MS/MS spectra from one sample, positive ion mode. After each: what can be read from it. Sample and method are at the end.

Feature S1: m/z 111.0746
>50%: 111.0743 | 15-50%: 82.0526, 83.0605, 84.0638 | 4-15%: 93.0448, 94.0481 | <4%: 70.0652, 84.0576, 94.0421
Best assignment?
C5H8N3+; most likely C5H7N3 as [M+H]+. No structure assigned. What was isolated is the M+1 isotope of that ion. Energy setting: 30.

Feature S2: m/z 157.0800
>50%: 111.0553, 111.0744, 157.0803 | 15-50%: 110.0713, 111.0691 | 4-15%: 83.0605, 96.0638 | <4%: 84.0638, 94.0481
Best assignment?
Composition C6H10N3O2+; not identified further. What was isolated is the M+1 isotope of that ion. Energy setting: 30.

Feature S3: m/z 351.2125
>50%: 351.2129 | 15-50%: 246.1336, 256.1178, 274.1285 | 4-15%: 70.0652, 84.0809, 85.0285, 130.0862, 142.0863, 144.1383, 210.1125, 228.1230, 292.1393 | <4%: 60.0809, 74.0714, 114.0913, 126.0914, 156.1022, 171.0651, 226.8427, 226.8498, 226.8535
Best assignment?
Losses from the precursor: C3H9N to 292.1393. Low-mass fragments fit 171.0651 C8H11O4+, 156.1022 C8H14NO2+, 144.1383 C8H18NO+, 142.0863 C7H12NO2+, 130.0862 C6H12NO2+, 126.0914 C7H12NO+, 114.0913 C6H12NO+, 85.0285 C4H5O2+, 84.0809 C5H10N+, 74.0714 C2H8N3+, 70.0652 C4H8N+, 60.0809 C3H10N+. Possible markers: 85.0285 (the acylcarnitine marker), 84.0809 (lysine or pipecolate immonium). Ranked ion formulas (unconfirmed): C15H31N2O7+ (score 0.17, explains 81%). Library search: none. Energy setting: 30.

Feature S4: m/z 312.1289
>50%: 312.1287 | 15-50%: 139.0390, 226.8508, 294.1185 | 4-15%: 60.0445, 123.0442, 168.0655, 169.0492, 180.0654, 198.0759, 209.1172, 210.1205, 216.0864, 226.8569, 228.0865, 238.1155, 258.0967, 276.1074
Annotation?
Tentative composition C11H22NO9+. Energy setting: 30.
Fragment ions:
- 60.0445 C2H6NO+
- 123.0442 C7H7O2+
- 139.0390 C7H7O3+
- 168.0655 C8H10NO3+
- 169.0492 C8H9O4+
- 180.0654 C9H10NO3+
- 198.0759 C9H12NO4+
- 216.0864 C9H14NO5+
- 228.0865 C10H14NO5+
- 258.0967 C11H16NO6+
- 276.1074 C11H18NO7+
- 294.1185 C11H20NO8+
- 312.1287 C11H22NO9+ precursor
Ranked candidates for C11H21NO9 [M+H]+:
- 5-acetamido-2,4,6,7,8,9-hexahydroxynonanoic acid, CC(=O)NC(C(O)CC(O)C(=O)O)C(O)C(O)C(O)CO, p=0.11
- other, p=0.89

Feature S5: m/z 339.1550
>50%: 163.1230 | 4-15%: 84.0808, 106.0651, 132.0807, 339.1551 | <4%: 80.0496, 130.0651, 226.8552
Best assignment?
Composition C16H23N2O6+; not identified further. Energy setting: 30.
Fragment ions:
- 84.0808 C5H10N+
- 106.0651 C7H8N+
- 132.0807 C9H10N+
- 163.1230 C10H15N2+
- 339.1551 C16H23N2O6+ precursor
Ranked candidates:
- Nicotine glucuronide, CN1CCCC1c1ccc[n+](C2OC(C(=O)[O-])C(O)C(O)C2O)c1 as [M+H]+, p=0.30
- C[N+]1(C2OC(C(=O)O)C(O)C(O)C2O)CCCC1c1cccnc1 as [M]+, p=0.30
- other, p=0.40

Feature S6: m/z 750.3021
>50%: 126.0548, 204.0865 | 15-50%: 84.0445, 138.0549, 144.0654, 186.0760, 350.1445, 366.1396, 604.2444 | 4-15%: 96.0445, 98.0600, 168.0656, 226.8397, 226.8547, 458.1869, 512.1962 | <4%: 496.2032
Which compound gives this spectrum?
C29H52NO21+; most likely C29H51NO21 as [M+H]+. No structure assigned. Energy setting: 30.
Fragment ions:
- 84.0445 C4H6NO+
- 96.0445 C5H6NO+
- 98.0600 C5H8NO+
- 126.0548 C6H8NO2+
- 138.0549 C7H8NO2+
- 144.0654 C6H10NO3+
- 168.0656 C8H10NO3+
- 186.0760 C8H12NO4+
- 204.0865 C8H14NO5+
- 350.1445 C14H24NO9+
- 366.1396 C14H24NO10+
- 458.1869 C17H32NO13+
- 512.1962 C20H34NO14+
- 604.2444 C23H42NO17+

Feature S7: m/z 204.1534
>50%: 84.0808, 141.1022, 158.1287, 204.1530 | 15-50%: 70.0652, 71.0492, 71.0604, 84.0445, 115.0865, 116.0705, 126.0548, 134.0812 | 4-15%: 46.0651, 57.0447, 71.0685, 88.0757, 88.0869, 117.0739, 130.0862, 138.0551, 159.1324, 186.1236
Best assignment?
Low-mass fragments fit 88.0869 C3H10N3+, 84.0808 C5H10N+, 71.0604 C3H7N2+, 70.0652 C4H8N+, 57.0447 C2H5N2+, 46.0651 C2H8N+. Possible markers: 84.0808 (lysine or pipecolate immonium), 70.0652 (proline immonium). No formula scored well. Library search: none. Energy setting: 30.

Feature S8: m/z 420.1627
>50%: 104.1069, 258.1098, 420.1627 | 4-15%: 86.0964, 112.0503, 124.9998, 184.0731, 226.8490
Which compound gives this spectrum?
Losses from the precursor: C6H10O5 to 258.1098. Ranked ion formulas (unconfirmed): C19H27NNaO8+ (score 0.54, explains 82%). If right, neutral C19H27NO8, [M+Na]+. If C19H27NNaO8+: peaks explained: 258.1098 C13H17NNaO3+, 184.0731 C10H11NNaO+, 104.1069 C5H14NO+, 86.0964 C5H12N+. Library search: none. Energy setting: 30.

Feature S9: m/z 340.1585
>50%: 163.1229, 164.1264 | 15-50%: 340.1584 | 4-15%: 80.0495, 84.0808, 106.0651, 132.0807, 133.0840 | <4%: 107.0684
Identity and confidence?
Composition C16H23N2O6+; not identified further. What was isolated is the M+1 isotope of that ion. Energy setting: 30.

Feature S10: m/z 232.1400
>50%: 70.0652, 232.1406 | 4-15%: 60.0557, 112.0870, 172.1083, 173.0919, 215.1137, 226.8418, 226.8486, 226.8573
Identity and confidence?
[M+H]+ of C8H17N5O3; a weak lead is Arginylglycine, N=C(N)NCCCC(N)C(=O)NCC(=O)O or something close to it. Energy setting: 30.
Fragment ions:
- 70.0652 C4H8N+
- 112.0870 C5H10N3+
- 172.1083 C7H14N3O2+
- 173.0919 C7H13N2O3+
- 215.1137 C8H15N4O3+
- 232.1406 C8H18N5O3+ precursor
Ranked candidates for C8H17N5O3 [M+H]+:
- Arginylglycine, N=C(N)NCCCC(N)C(=O)NCC(=O)O, p=0.61
- other, p=0.39

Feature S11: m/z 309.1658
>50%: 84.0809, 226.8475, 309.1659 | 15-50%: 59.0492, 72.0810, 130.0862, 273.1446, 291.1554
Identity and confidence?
Tentatively fructosyl-lysine, NC(CCCCNCC(=O)C(O)C(O)C(O)CO)C(=O)O (C12H24N2O7, [M+H]+). Energy setting: 30.
Fragment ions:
- 59.0492 C3H7O+
- 72.0810 C4H10N+
- 84.0809 C5H10N+
- 130.0862 C6H12NO2+
- 273.1446 C12H21N2O5+
- 291.1554 C12H23N2O6+
- 309.1659 C12H25N2O7+ precursor
Ranked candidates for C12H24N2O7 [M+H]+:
- fructosyl-lysine, NC(CCCCNCC(=O)C(O)C(O)C(O)CO)C(=O)O, p=0.52
- other, p=0.48

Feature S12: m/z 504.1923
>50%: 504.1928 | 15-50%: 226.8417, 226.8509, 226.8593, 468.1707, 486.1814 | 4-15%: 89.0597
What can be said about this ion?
Losses from the precursor: H2O to 486.1814, 2 H2O to 468.1707. Low-mass fragments fit 89.0597 C4H9O2+. Possible markers: 89.0597 (polyethylene glycol unit). No formula scored well. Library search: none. Energy setting: 30.

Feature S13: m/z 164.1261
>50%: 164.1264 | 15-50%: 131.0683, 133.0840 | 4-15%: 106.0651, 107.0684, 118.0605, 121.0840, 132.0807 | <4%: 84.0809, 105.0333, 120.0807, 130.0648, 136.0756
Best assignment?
Losses from the precursor: CH5N to 133.0840. No formula scored well. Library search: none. Energy setting: 30.

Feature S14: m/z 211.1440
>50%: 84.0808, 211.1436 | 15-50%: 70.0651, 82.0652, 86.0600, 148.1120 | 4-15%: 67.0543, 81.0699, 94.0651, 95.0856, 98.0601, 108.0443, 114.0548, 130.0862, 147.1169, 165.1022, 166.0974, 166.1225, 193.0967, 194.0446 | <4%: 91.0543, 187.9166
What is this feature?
C11H19N2O2+; most likely C11H18N2O2 as [M+H]+. No structure assigned. Likely class: Carboxylic acids and derivatives. Energy setting: 30.
Fragment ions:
- 67.0543 C5H7+
- 70.0651 C4H8N+
- 81.0699 C6H9+
- 82.0652 C5H8N+
- 84.0808 C5H10N+
- 86.0600 C4H8NO+
- 91.0543 C7H7+
- 94.0651 C6H8N+
- 95.0856 C7H11+
- 98.0601 C5H8NO+
- 108.0443 C6H6NO+
- 114.0548 C5H8NO2+
- 130.0862 C6H12NO2+
- 148.1120 C10H14N+
- 165.1022 C9H13N2O+
- 166.1225 C10H16NO+
- 211.1436 C11H19N2O2+ precursor
Ranked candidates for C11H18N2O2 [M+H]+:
- NC(CCCCNC1=CC=CC1)C(=O)O (in silico), p=0.18
- NC(CCCCN1C=CC=CC1)C(=O)O (in silico), p=0.04
- other, p=0.78

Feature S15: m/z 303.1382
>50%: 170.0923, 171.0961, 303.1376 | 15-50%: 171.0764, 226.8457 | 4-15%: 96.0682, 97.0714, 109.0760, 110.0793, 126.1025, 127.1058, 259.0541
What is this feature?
Tentative composition C12H20N3O6+. What was isolated is the M+1 isotope of that ion. Energy setting: 30.

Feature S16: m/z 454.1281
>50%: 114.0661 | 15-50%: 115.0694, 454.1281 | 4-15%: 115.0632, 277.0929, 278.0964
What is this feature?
Losses from the precursor: C6H8O6 to 278.0964. Low-mass fragments fit 114.0661 C4H8N3O+. No formula scored well. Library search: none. Energy setting: 30.

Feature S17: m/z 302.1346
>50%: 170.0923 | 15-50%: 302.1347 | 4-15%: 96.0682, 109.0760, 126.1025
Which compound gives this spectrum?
C12H20N3O6+; most likely C12H19N3O6 as [M+H]+. No structure assigned. Energy setting: 30.
Fragment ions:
- 109.0760 C6H9N2+
- 126.1025 C6H12N3+
- 170.0923 C7H12N3O2+
- 302.1347 C12H20N3O6+ precursor
Ranked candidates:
- C[n+]1cc(CC(N)C(=O)O)n(C2OC(CO)C(O)C2O)c1 as [M]+, p=0.14
- Cn1cncc1CC(NC1OC(CO)C(O)C1O)C(=O)O as [M+H]+ (in silico), p=0.12
- other, p=0.74

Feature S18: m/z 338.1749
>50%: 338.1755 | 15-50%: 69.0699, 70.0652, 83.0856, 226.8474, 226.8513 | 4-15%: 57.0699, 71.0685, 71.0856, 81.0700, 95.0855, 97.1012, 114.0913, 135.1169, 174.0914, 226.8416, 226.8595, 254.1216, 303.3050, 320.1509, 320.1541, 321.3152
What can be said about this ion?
C12H25N4O7+; most likely C12H24N4O7 as [M+H]+. No structure assigned. What was isolated is the M+1 isotope of that ion. Energy setting: 30.

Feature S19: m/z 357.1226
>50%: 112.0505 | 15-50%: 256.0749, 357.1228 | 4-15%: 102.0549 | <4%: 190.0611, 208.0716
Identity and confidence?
Tentatively C[S+](CCC(N)C(=O)O)CC1=CC(O)C(n2ccc(N)nc2=O)O1 (C14H21N4O5S, [M]+). Likely class: Carboxylic acids and derivatives. Energy setting: 30.
Fragment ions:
- 102.0549 C4H8NO2+
- 112.0505 C4H6N3O+
- 256.0749 C10H14N3O3S+
- 357.1228 C14H21N4O5S+ precursor
Ranked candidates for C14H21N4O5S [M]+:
- C[S+](CCC(N)C(=O)O)CC1=CC(O)C(n2ccc(N)nc2=O)O1, p=0.69
- other, p=0.31

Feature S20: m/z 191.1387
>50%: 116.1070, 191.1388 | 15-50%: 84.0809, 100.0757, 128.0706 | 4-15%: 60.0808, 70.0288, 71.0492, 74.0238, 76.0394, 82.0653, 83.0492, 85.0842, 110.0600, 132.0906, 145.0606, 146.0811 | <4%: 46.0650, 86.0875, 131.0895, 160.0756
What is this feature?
Tentative composition C8H19N2O3+. This spectrum alone may not be enough to confirm it. Energy setting: 30.
Fragment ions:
- 60.0808 C3H10N+
- 70.0288 C3H4NO+
- 71.0492 C4H7O+
- 74.0238 C2H4NO2+
- 76.0394 C2H6NO2+
- 82.0653 C5H8N+
- 83.0492 C5H7O+
- 84.0809 C5H10N+
- 100.0757 C5H10NO+
- 110.0600 C6H8NO+
- 116.1070 C6H14NO+
- 128.0706 C6H10NO2+
- 146.0811 C6H12NO3+
- 191.1388 C8H19N2O3+ precursor

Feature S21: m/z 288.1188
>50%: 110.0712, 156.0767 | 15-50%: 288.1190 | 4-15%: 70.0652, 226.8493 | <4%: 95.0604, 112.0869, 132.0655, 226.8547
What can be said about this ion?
Losses from the precursor: C5H8O4 to 156.0767. Ranked ion formulas (unconfirmed): C11H18N3O6+ (score 0.59, explains 76%). If right, neutral C11H17N3O6, [M+H]+. If C11H18N3O6+: fragment formulas: 156.0767 C6H10N3O2+, 110.0712 C5H8N3+, 70.0652 C4H8N+. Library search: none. Energy setting: 30.

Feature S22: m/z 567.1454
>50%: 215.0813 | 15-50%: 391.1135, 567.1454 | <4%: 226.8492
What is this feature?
Losses from the precursor: C6H8O6 to 391.1135. Ranked ion formulas (unconfirmed): C24H27N2O14+ (score 0.35, explains 68%). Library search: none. Energy setting: 30.
